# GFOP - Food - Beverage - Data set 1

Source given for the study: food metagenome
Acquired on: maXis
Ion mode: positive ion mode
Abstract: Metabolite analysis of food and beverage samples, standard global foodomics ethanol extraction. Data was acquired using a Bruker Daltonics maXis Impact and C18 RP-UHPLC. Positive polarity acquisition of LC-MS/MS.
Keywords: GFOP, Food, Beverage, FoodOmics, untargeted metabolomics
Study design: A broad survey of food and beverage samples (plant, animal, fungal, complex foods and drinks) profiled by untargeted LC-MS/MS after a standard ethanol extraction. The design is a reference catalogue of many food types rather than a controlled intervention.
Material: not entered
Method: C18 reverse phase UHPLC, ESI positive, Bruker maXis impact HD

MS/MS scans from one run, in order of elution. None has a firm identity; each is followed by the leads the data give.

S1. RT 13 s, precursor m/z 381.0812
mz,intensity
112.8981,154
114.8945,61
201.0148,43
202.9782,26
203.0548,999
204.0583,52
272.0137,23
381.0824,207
Ion formula probably C15H18NaO10+. A better scan would help confirm this. (p = 0.88)

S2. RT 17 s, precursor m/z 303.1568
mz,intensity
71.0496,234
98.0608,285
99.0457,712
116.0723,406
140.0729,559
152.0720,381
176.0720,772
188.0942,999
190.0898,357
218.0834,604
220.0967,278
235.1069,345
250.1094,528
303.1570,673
Peaks explained: 250.1094 C13H16NO4+, 218.0834 C12H12NO3+, 188.0942 C8H14NO4+, 176.0720 C10H10NO2+, 140.0729 C7H10NO2+, 99.0457 C5H7O2+. Tentatively Mycosporine glutaminol, COC1=C(NC(CO)CCC(N)=O)CC(O)(CO)CC1=O (C13H22N2O6, [M+H]+). Class: Carboxylic acids and derivatives. (p = 0.60).
Chance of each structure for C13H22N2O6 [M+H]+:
Mycosporine glutaminol, COC1=C(NC(CO)CCC(N)=O)CC(O)(CO)CC1=O, p=60%
Mycosporine-ornithine, COC1=C(NCCCC(N)C(=O)O)CC(O)(CO)CC1=O, p=7%
other, p=33%

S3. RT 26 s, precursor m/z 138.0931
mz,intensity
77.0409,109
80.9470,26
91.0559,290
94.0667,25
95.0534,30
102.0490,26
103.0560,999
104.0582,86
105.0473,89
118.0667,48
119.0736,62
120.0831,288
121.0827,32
Precursor loses H2O to 120.0831, H2O + NH3 to 103.0560. Fragment formulas: 120.0831 C8H10N+, 103.0560 C8H7+, 91.0559 C7H7+, 77.0409 C6H5+. Likely Phenylethanolamine, NCC(O)c1ccccc1 (C8H11NO, [M+H]+). Class: Organonitrogen compounds. (p = 0.78).
Chance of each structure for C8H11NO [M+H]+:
Phenylethanolamine, NCC(O)c1ccccc1, p=78%
other, p=22%

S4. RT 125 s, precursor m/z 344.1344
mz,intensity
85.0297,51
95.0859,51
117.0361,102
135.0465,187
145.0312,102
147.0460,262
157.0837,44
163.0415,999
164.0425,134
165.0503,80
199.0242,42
Fragments: 163.0415 C9H7O3+, 147.0460 C9H7O2+, 135.0465 C8H7O2+. Ion C15H22NO8+, likely [M+NH4]+ of C15H18O8; structure open. (p = 0.89)

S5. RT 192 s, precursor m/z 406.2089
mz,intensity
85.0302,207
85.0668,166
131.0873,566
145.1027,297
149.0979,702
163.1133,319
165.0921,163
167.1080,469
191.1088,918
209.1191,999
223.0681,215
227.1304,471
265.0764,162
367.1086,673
Main product ions: 209.1191 C12H17O3+, 191.1088 C12H15O2+, 149.0979 C10H13O+, 131.0873 C10H11+. Likely 12:4+3O fatty acyl hexoside, O=C(O)CC1CCC(=O)C1CC=CCCOC1OC(CO)C(O)C(O)C1O or a close isomer (C18H28O9, [M+NH4]+). Class: Fatty Acyls. (p = 0.71).
Chance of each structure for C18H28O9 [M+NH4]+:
12:4+3O fatty acyl hexoside, O=C(O)CC1CCC(=O)C1CC=CCCOC1OC(CO)C(O)C(O)C1O, p=11%
CC=CC(CC1C(=O)CCC1CC(=O)O)OC1OC(CO)C(O)C(O)C1O, p=6%
beta-Glucopyranosyl-11-hydroxyjasmonic acid, CC(C=CCC1C(=O)CCC1CC(=O)O)OC1OC(CO)C(O)C(O)C1O, p=4%
O=C(O)CC1CCC(=O)C1CC=CCCOC1C(CO)OC(O)C(O)C1O, p=3%
other, p=76%

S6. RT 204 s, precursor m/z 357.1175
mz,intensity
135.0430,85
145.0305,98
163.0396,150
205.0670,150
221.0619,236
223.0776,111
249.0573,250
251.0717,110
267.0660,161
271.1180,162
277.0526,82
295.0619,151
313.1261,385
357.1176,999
Precursor loses CO2 to 313.1261, C3H2O3 to 271.1180. Ion formula probably C16H21O9+. A better scan would help confirm this.

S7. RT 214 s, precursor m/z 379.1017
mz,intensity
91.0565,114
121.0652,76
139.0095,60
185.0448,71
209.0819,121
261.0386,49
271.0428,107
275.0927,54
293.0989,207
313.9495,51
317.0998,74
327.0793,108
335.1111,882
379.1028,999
Precursor loses CO2 to 335.1111, C3H2O3 to 293.0989. Tentatively O=C(O)CC(=O)OCC1OC(OCc2ccccc2)C(O)C(O)C1O or a related isomer (C16H20O9, [M+Na]+). A better scan would help confirm this. (p = 0.52).
Chance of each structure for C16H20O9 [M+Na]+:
O=C(O)CC(=O)OCC1OC(OCc2ccccc2)C(O)C(O)C1O, p=52%
other, p=48%

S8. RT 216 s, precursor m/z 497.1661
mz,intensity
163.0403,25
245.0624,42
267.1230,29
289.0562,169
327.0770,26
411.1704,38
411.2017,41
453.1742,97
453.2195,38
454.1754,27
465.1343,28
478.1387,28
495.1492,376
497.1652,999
Precursor loses CO2 to 453.1742, C3H2O3 to 411.1704. Ion formula C21H30NaO12+; adduct and structure open. A better scan would help confirm this.
